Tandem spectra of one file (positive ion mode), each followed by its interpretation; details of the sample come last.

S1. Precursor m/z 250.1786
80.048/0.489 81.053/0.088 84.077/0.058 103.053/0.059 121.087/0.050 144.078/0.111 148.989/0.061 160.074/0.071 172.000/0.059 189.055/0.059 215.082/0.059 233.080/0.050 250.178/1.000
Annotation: Tentative composition C15H24NO2+. This scan alone may not settle the call. Elutes at 195 s.

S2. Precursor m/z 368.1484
94.063/0.106[C6H8N+] 110.068/0.053 120.079/0.072[C8H10N+] 121.100/0.047[C9H13+] 136.075/0.062[C8H10NO+] 139.041/0.059 146.095/0.058[C10H12N+] 148.074/0.054[C9H10NO+] 156.078/0.045 164.106/0.080[C10H14NO+] 180.095/0.055 187.096/0.070 188.070/0.060[C11H10NO2+ (C10H12O3 lost)] 189.076/0.054 190.088/0.045 195.078/0.050[C14H11O+ (C7H11NO4 lost)] 199.112/0.044 227.093/0.110 246.098/0.052 247.110/0.067[C18H15O+ (C3H7NO4 lost)] 259.063/0.047 266.114/0.052[C17H16NO2+ (C4H6O3 lost)] 282.109/0.045[C17H16NO3+ (C4H6O2 lost)] 286.110/0.093 311.121/0.049 350.135/0.046[C21H20NO4+ (H2O lost)] 366.133/0.175 368.148/1.000[C21H22NO5+ precursor]
Annotation: Likely formula C21H21NO5 ([M+H]+, ion C21H22NO5+). Estimated probability 0.76. Elutes at 197 s.
Structure candidates for C21H21NO5 [M+H]+, most likely first: Corycavamine, CC1C(=O)c2cc3c(cc2CCN(C)Cc2c1ccc1c2OCO1)OCO3 0.18; not listed 0.82

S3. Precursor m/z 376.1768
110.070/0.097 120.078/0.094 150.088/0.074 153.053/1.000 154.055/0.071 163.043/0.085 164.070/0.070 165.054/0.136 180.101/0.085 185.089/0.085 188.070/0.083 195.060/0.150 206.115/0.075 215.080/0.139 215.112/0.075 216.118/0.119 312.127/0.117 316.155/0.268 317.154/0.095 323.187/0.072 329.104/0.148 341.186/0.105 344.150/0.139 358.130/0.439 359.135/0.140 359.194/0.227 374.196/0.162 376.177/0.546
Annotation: Tentative composition C17H30NO6S+. This scan alone may not settle the call. Elutes at 197 s.

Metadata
Source: Homo sapiens
MS platform: maXis
Preparation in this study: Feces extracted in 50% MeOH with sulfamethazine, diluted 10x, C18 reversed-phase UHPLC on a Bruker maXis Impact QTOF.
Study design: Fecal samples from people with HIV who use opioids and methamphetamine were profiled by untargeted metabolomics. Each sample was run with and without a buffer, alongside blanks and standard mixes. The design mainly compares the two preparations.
Sample: extract: 50% methanol; treatment: no buffer; material: feces; method: C18 RP-UHPLC, Bruker maXis Impact; clinical group: HIV infection with opioid and methamphetamine addiction
Project: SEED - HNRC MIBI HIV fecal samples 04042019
